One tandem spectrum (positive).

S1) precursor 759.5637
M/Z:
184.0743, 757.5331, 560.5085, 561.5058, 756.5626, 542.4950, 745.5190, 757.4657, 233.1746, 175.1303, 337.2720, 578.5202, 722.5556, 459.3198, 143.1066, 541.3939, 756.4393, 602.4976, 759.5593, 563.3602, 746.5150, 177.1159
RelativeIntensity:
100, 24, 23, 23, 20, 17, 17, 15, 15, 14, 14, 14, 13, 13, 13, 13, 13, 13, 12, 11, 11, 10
Ion formula probably C41H80N2O8P+. Retention 9.4 min.
Peak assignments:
- 143.1066: C8H15O2+
- 184.0743: C12H10NO+
- 233.1746: C12H25O4+
- 337.2720: C21H37O3+
- 541.3939: C26H58N2O7P+
- 759.5593: C41H80N2O8P+ precursor

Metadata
Species: Homo sapiens
Instrument: maXis
Study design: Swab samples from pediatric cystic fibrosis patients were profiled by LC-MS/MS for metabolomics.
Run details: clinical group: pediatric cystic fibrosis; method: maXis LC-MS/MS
Data set: Pediatric CF samples
Keywords: Cystic fibrosis, pediatric
Repository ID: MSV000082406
